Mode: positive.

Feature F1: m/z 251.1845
strong (>30%): 117.0906 [C6H13O2+ loss of C6H14O3]
medium (5-30%): 175.1324 [C9H19O3+ loss of C3H8O2] 177.8418 251.1839 [precursor]
weak (<5%): 127.8798 210.1997 247.0414
Ion formula probably C12H27O5+. RT 276 s.
Ranked candidates for C12H26O5 [M+H]+: Tetrapropylene glycol, CC(O)COC(C)COC(C)COC(C)CO: 0.20 | 3,6,9,12,15-Pentaoxaheptadecane, CCOCCOCCOCCOCCOCC: 0.08 | CC(O)COC(C)COCC(C)OCC(C)O: 0.03 | something else: 0.69

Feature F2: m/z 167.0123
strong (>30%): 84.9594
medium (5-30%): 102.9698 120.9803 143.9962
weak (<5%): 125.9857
Likely inorganic or metal-containing ion. RT 278 s.

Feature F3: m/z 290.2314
strong (>30%): 109.1007 [C8H13+ loss of C7H19NO4] 127.1113 [C8H15O+ loss of C7H17NO3] 209.1526 [C13H21O2+ loss of C2H11NO2] 227.1635 [C13H23O3+ loss of C2H9NO]
medium (5-30%): 85.0645 [C5H9O+] 123.0800 [C8H11O+ loss of C7H21NO3] 127.0747 [C7H11O2+ loss of C8H21NO2] 151.1111 [C10H15O+ loss of C5H17NO3] 191.1428 [C13H19O+ loss of C2H13NO3] 287.2884 290.2301 [precursor]
weak (<5%): 109.8833 149.1324 [C11H17+ loss of C4H15NO4]
Ion formula probably C15H32NO4+. This scan alone may not settle the call. RT 281 s.

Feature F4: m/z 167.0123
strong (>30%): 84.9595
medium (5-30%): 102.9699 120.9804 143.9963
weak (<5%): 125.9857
Likely inorganic or metal-containing ion. RT 283 s.

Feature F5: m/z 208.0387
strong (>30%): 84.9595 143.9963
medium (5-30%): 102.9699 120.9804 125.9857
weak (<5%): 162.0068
Probably not a sample metabolite as such: calcium adduct ion, CaC7H10N3O2+. RT 284 s.

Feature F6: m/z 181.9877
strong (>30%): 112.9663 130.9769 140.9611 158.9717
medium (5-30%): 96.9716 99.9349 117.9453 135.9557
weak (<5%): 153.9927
Likely inorganic or metal-containing ion. RT 286 s.

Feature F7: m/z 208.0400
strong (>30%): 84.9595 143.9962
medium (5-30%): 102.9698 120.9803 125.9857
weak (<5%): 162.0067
Probably not a sample metabolite as such: calcium adduct ion, CaC7H10N3O2+. RT 290 s.

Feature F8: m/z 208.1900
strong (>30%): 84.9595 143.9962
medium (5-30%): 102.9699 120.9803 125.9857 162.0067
Ion formula probably C10H26NO3+. This spectrum alone may not be enough to confirm it. Much of the strong signal is not assigned to this ion. RT 291 s.

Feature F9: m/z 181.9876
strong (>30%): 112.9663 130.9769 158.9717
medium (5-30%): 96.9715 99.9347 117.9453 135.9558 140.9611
Likely inorganic or metal-containing ion. RT 291 s.

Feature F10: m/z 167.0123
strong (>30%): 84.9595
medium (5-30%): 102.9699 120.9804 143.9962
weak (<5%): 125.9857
Likely inorganic or metal-containing ion. RT 294 s.

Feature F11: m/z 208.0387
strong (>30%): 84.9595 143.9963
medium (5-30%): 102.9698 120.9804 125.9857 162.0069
Probably not a sample metabolite as such: calcium adduct ion, CaC7H10N3O2+. RT 295 s.

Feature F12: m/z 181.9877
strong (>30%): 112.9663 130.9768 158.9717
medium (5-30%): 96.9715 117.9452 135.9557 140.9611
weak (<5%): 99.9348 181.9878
Likely inorganic or metal-containing ion. RT 297 s.

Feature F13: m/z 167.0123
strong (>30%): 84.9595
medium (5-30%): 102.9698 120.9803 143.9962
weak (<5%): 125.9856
Likely inorganic or metal-containing ion. RT 299 s.

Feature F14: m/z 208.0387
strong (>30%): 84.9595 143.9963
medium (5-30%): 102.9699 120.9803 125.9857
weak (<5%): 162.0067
Probably not a sample metabolite as such: calcium adduct ion, CaC7H10N3O2+. RT 301 s.

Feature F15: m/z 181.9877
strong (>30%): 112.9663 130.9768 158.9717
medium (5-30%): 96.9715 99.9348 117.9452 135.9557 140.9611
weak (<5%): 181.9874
Likely inorganic or metal-containing ion. RT 302 s.

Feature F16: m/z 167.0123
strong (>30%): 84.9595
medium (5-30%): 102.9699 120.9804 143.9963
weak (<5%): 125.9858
Likely inorganic or metal-containing ion. RT 305 s.

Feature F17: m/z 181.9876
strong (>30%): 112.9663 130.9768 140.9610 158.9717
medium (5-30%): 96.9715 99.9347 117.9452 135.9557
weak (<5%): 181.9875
Likely inorganic or metal-containing ion. RT 308 s.

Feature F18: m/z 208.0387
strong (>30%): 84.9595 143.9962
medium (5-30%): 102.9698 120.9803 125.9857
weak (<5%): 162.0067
Probably not a sample metabolite as such: calcium adduct ion, CaC7H10N3O2+. RT 309 s.

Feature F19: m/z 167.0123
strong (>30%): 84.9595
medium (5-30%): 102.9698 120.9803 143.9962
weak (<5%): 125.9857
Likely inorganic or metal-containing ion. RT 315 s.

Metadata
Instrument: Q Exactive
Study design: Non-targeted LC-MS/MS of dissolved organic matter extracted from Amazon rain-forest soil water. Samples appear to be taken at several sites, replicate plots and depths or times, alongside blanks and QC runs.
Run type: blank
Method: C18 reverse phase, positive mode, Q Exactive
Dataset: Soil DOM
